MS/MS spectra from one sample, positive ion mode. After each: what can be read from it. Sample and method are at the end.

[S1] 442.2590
strong (>30%): 119.085 [C9H11+]
medium (5-30%): 89.059 133.086 135.080 [C9H11O+] 107.085 [C8H11+]
weak (<5%): 199.024
Interpretation: Ion formula probably C26H36NO5+. Confidence 0.53. It comes off at 607 s.

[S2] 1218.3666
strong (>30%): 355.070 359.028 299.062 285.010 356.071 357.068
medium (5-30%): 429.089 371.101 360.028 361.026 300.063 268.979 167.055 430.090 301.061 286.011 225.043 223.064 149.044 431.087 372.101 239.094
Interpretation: Likely siloxane background ion. Confidence 0.95. It comes off at 690 s.

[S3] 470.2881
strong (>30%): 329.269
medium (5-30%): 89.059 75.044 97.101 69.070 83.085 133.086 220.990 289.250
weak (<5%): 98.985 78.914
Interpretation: Composition C21H45NO8P+; not identified further. It comes off at 568 s.

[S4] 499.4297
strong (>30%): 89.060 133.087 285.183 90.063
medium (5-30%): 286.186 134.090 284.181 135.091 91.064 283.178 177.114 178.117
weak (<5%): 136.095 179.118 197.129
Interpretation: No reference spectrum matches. No confident formula. Low-mass fragments fit 135.091 C8H11N2+, 89.060 C4H9O2+. Possible markers: 89.060 (polyethylene glycol unit). It comes off at 685 s.

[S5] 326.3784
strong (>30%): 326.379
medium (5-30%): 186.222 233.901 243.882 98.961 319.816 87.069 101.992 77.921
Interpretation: [M]+ of C22H48N; a weak lead is Didecyl-dimethylammonium, CCCCCCCCCC[N+](C)(C)CCCCCCCCCC or something close to it. It comes off at 594 s.

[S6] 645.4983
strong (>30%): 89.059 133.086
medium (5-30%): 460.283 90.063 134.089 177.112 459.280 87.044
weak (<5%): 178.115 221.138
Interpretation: Likely formula C32H66O11 ([M+NH4]+, ion C32H70NO11+). Class: Organooxygen compounds. What was isolated is the M+1 isotope of that ion. Confidence 0.84. It comes off at 693 s.

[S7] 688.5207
strong (>30%): 89.059 [C4H9O2+] 133.086 [C6H13O3+]
medium (5-30%): 503.307 [C22H47O12+] 177.112 [C8H17O4+] 87.044 [C4H7O2+] 459.281
weak (<5%): 221.139 [C10H21O5+] 283.176
Interpretation: Likely formula C34H70O12 ([M+NH4]+, ion C34H74NO12+). Class: Organooxygen compounds. Confidence 0.89. It comes off at 590 s.
Ranked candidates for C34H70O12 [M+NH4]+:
CCCCCCCCCCCCOCCOCCOCCOCCOCCOCCOCCOCCOCCOCCOCCO 36%
CCCCCCCCCCC(C)OCCOCCOCCOCCOCCOCCOCCOCCOCCOCCOCCO (in silico) 4%
not listed 60%

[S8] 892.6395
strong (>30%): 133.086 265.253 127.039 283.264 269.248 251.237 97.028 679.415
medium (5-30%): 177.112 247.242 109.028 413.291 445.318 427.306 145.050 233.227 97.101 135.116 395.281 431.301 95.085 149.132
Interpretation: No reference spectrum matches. No confident formula. Low-mass fragments fit 149.132 C11H17+, 145.050 C6H9O4+, 135.116 C10H15+, 133.086 C6H13O3+, 127.039 C6H7O3+, 109.028 C6H5O2+, 97.101 C7H13+, 97.028 C5H5O2+, 95.085 C7H11+. Possible markers: 133.086 (polyethylene glycol unit). It comes off at 702 s.

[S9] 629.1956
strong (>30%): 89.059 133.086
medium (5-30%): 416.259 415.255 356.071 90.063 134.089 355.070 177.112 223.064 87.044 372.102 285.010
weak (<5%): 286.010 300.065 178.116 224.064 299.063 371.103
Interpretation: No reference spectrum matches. No confident formula. Low-mass fragments fit 133.086 C6H13O3+, 89.059 C4H9O2+, 87.044 C4H7O2+. Possible markers: 133.086 (polyethylene glycol unit), 89.059 (polyethylene glycol unit). It comes off at 698 s.

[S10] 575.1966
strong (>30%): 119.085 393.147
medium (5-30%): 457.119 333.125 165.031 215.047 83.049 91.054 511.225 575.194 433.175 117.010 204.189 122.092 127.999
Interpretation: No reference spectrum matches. No confident formula. Low-mass fragments fit 119.085 C9H11+, 91.054 C7H7+, 83.049 C5H7O+. Possible markers: 91.054 (benzyl or tropylium). It comes off at 588 s.

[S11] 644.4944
strong (>30%): 89.059 [C4H9O2+] 133.086 [C6H13O3+]
medium (5-30%): 460.285 90.063 177.112 [C8H17O4+] 134.089 459.281 87.044 [C4H7O2+]
weak (<5%): 178.116 221.138
Interpretation: Likely formula C32H66O11 ([M+NH4]+, ion C32H70NO11+). Class: Organooxygen compounds. Confidence 0.88. It comes off at 711 s.
Ranked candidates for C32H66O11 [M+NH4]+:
CCCCCCCCCCCCOCCOCCOCCOCCOCCOCCOCCOCCOCCOCCO 37%
CC(C)CC(C)CC(CC(C)C)OCCOCCOCCOCCOCCOCCOCCOCCOCCOCCO 6%
CCCCCCCCCCC(C)OCCOCCOCCOCCOCCOCCOCCOCCOCCOCCO (in silico) 4%
not listed 53%

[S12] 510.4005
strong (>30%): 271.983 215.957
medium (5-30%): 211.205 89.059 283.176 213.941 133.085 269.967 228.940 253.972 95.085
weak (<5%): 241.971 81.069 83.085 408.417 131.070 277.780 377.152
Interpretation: Ion formula probably C26H56NO8+. Another ion of the same compound would help confirm this. It comes off at 608 s.

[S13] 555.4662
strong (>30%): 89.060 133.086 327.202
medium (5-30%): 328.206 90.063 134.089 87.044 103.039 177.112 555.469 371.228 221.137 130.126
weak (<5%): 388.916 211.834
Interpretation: Likely formula C29H60O8 ([M+NH4]+, ion C29H64NO8+). What was isolated is the M+1 isotope of that ion. Confidence 0.86. It comes off at 686 s.

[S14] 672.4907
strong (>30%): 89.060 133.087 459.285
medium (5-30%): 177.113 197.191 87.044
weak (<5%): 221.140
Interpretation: Ion formula probably C33H70NO12+. The call may need more than this one scan. It comes off at 596 s.

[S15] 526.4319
strong (>30%): 89.060 133.087
medium (5-30%): 177.113 85.102 [C6H13+] 71.086 [C5H11+] 371.231 327.204 117.092 [C6H13O2+]
weak (<5%): 229.218 87.044 [C4H7O2+] 511.389 329.210 90.063
Interpretation: [M+NH4]+ of C27H56O8; a weak lead is CCCCCCCCCCCCCOCCOCCOCCOCCOCCOCCOCCO or something close to it. Class: Organooxygen compounds. This scan alone may not settle the call. Confidence 0.65. It comes off at 614 s.
Ranked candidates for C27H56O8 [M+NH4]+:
CCCCCCCCCCCCCOCCOCCOCCOCCOCCOCCOCCO 65%
CC(C)CCCCCCCCCCOCCOCCOCCOCCOCCOCCOCCO 3%
not listed 32%

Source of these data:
Organism: Amycolatopsis japonicum
Mass spectrometer: Orbitrap ID-X
Preparation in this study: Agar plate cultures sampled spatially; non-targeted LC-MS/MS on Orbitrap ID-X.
Genotype: EDDS gene deletion mutant
Setting: agar plate
Project: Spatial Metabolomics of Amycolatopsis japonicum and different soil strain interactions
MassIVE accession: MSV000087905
